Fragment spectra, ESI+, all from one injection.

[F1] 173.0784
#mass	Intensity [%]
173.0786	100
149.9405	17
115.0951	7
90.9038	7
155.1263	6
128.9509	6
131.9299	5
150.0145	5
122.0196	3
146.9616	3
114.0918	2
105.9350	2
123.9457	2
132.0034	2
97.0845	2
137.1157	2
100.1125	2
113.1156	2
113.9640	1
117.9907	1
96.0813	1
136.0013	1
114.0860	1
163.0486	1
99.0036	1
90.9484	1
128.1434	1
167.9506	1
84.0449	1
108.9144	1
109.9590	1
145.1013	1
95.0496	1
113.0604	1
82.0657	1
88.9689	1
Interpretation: Reads as inorganic or metal-containing ion. This scan alone may not settle the call. Retention 51 s.

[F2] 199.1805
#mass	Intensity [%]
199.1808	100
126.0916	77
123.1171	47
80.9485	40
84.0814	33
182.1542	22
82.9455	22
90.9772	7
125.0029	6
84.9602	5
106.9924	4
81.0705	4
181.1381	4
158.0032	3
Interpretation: Tentatively N-(2,2,6,6-tetramethylpiperidin-4-yl)acetamide, CC(=O)NC1CC(C)(C)NC(C)(C)C1 (C11H22N2O, [M+H]+). Retention 47 s.
Annotated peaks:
81.0705: C6H9+
84.0814: C5H10N+
123.1171: C9H15+ loss of C2H8N2O
126.0916: C7H12NO+ loss of C4H11N
182.1542: C11H20NO+ loss of NH3
199.1808: precursor
Possible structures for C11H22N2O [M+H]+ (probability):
N-(2,2,6,6-tetramethylpiperidin-4-yl)acetamide, CC(=O)NC1CC(C)(C)NC(C)(C)C1, p=51%
not listed, p=49%

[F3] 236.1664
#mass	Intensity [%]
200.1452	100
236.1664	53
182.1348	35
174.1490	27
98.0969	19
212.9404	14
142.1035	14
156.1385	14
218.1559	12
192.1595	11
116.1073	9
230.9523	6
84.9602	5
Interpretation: Precursor loses H2O to 218.1559, 2 H2O to 200.1452, 3 H2O to 182.1348. Fragments with one fitting formula: 156.1385 C9H18NO+, 116.1073 C6H14NO+, 98.0969 C6H12N+. No confident formula. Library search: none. Retention 44 s.

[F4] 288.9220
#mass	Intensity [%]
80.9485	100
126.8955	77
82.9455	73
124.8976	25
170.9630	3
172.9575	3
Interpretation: Reads as inorganic or metal-containing ion. Retention 35 s.

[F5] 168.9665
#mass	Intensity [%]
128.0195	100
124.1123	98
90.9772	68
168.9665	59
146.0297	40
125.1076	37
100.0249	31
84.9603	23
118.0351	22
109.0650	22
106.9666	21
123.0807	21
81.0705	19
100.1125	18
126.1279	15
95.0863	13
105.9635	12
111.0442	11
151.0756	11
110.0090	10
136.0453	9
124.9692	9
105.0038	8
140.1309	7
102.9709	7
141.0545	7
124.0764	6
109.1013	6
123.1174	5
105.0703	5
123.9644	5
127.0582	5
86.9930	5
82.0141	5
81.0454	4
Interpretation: No confident formula. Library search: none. Retention 37 s.

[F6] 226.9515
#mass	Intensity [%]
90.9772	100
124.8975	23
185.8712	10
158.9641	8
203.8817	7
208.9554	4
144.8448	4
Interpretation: Reads as inorganic or metal-containing ion. Retention 49 s.

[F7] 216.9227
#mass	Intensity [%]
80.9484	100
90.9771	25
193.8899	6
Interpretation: Reads as inorganic or metal-containing ion. Retention 47 s.

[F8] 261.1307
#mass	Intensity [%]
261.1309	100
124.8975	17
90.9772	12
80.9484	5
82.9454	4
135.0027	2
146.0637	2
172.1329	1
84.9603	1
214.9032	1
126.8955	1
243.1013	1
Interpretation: Reads as inorganic or metal-containing ion. Retention 48 s.

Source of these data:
Source given for the study: environmental samples
Acquired on: Q Exactive
Preparation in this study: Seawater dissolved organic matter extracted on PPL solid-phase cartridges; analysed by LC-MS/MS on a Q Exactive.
Extract: PPL solid phase extraction
Setting: coastal survey (MBHUI)
Material: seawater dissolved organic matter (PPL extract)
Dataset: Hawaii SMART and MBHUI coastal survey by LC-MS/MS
